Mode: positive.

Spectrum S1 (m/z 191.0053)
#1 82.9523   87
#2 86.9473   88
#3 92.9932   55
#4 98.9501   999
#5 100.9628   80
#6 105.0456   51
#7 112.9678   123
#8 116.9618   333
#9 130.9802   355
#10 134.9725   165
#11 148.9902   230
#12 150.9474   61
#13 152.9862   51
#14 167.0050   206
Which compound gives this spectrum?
Likely inorganic or metal-containing ion. RT 1.5 min.

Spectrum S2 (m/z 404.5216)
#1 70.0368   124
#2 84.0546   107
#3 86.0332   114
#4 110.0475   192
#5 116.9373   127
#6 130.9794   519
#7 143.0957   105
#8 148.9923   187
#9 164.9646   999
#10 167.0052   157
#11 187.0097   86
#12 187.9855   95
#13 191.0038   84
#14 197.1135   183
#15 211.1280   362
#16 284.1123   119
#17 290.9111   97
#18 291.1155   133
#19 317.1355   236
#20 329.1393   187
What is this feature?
Likely inorganic or metal-containing ion. This scan alone may not settle the call. RT 2.6 min.

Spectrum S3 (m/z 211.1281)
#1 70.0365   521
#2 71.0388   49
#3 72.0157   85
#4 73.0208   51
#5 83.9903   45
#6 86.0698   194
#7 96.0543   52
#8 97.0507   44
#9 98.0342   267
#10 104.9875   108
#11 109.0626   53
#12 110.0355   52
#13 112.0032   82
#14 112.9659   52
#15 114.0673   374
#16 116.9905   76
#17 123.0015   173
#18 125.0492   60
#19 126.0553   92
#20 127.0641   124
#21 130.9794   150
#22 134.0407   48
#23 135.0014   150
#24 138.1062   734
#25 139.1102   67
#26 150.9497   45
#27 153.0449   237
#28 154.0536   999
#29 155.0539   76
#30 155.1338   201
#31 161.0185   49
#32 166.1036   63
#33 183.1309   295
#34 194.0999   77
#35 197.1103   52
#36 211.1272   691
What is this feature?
Unknown. RT 1.9 min.

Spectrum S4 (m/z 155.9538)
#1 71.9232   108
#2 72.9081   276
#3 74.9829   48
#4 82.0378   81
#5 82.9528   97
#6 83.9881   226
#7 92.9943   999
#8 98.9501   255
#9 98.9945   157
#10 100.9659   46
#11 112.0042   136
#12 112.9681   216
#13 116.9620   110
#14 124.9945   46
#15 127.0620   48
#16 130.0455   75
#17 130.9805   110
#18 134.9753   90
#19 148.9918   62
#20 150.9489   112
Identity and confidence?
Likely inorganic or metal-containing ion. RT 1.8 min.

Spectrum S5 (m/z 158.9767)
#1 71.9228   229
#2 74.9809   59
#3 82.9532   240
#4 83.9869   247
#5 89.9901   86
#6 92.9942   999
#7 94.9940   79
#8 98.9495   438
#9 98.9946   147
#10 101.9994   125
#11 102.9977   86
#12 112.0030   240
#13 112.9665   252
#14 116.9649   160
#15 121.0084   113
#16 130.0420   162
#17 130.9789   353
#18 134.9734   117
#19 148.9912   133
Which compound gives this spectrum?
Precursor loses C2H2O to 116.9649. RT 1.6 min.

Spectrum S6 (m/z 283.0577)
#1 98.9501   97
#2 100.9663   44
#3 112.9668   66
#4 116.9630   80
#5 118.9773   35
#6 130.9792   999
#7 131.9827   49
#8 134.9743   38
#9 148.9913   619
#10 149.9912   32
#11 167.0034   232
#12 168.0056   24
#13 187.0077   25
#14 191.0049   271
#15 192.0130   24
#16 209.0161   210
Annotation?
Likely inorganic or metal-containing ion. RT 2.4 min.

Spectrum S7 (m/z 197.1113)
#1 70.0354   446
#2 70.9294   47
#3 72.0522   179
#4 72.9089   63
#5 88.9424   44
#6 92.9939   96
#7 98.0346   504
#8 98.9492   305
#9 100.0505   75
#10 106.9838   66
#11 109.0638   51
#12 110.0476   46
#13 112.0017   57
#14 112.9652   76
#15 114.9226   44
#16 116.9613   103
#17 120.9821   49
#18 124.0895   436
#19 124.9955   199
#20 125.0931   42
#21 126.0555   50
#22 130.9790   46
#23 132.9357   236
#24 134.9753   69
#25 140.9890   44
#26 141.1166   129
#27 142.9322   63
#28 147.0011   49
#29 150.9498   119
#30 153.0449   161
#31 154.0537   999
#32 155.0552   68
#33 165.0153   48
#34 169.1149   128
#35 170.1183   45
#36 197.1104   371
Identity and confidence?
Precursor loses CO to 169.1149. RT 2.7 min.

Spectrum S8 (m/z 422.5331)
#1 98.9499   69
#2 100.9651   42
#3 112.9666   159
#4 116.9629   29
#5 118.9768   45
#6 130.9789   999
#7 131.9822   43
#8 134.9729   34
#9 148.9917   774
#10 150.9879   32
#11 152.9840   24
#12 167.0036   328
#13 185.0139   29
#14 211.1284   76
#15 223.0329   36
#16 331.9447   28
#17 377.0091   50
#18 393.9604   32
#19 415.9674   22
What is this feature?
Likely inorganic or metal-containing ion. RT 2.5 min.

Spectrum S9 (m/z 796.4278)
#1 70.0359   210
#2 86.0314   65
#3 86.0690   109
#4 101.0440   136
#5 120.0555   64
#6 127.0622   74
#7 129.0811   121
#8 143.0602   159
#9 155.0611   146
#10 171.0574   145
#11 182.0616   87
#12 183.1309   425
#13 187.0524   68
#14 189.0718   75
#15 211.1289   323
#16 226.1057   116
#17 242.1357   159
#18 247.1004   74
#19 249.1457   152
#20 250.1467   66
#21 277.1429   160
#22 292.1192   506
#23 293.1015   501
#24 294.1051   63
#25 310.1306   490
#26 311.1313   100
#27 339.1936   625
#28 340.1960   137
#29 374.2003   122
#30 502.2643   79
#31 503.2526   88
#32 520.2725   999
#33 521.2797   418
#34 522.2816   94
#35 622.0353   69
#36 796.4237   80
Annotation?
Unassigned. RT 3.0 min.

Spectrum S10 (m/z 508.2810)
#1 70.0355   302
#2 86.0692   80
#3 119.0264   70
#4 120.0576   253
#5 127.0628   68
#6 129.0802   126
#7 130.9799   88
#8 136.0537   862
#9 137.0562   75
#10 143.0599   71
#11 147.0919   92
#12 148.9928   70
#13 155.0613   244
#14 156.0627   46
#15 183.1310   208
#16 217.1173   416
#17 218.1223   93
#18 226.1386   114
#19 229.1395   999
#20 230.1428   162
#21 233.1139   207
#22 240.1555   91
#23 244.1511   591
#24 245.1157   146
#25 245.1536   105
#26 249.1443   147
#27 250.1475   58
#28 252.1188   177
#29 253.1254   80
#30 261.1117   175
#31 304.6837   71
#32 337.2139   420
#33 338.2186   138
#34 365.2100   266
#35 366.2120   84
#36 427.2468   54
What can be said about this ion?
No annotation. RT 3.0 min.

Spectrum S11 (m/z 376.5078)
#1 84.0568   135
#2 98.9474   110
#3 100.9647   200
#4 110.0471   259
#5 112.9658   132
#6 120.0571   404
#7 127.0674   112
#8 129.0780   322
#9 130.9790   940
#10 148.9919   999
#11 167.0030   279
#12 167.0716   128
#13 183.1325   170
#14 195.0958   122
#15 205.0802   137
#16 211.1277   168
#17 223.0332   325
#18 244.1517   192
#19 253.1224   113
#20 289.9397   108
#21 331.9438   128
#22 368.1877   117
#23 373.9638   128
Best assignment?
Likely inorganic or metal-containing ion. This scan alone may not settle the call. RT 3.1 min.

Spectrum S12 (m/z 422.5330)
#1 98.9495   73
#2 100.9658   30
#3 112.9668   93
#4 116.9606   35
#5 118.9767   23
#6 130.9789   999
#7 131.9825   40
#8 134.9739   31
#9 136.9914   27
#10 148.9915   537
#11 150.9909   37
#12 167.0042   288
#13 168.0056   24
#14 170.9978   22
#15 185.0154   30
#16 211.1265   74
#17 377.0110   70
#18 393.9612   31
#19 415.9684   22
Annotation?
Likely inorganic or metal-containing ion. RT 2.0 min.

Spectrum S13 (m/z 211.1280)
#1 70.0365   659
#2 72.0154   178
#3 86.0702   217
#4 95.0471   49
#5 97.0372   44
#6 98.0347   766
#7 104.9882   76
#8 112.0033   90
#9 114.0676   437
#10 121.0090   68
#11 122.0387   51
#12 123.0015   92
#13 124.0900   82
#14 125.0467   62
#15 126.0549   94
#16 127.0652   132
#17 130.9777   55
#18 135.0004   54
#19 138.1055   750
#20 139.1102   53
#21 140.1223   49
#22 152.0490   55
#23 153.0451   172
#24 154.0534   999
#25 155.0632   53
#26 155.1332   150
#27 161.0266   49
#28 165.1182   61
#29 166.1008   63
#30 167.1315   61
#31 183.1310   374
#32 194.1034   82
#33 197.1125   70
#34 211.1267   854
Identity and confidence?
Unknown. RT 3.1 min.

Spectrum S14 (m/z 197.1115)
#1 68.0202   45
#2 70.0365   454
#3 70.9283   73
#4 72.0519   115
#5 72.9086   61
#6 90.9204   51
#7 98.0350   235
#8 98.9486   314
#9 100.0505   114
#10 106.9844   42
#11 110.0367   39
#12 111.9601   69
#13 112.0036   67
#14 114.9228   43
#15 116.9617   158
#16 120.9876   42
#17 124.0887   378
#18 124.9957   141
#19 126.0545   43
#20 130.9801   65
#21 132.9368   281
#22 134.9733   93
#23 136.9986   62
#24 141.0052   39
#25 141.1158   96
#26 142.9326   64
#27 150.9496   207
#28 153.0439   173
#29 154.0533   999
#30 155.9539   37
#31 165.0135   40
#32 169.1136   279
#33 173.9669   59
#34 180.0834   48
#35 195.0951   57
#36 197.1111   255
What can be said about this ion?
Unknown. RT 2.0 min.

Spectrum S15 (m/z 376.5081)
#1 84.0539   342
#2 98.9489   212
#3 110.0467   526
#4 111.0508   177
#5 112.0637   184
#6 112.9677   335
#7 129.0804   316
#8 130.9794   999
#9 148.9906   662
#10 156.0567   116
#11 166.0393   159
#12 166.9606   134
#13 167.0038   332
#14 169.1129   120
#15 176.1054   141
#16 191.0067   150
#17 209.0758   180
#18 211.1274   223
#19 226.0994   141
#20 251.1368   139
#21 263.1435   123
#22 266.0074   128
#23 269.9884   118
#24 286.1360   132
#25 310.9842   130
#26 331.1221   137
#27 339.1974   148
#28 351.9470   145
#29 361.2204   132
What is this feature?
Likely inorganic or metal-containing ion. This scan alone may not settle the call. RT 2.6 min.

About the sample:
Study organism: Skin microbe isolates
MS platform: impact HD
Preparation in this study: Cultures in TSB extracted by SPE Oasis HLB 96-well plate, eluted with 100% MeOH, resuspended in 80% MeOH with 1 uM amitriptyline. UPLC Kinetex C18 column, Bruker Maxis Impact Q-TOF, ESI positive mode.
Medium: TSB
Material: culture extract of skin isolate
Extract: SPE HLB, 100% MeOH elution
Setting: human skin isolate
Dataset: Human Skin Microbiome Isolates
MassIVE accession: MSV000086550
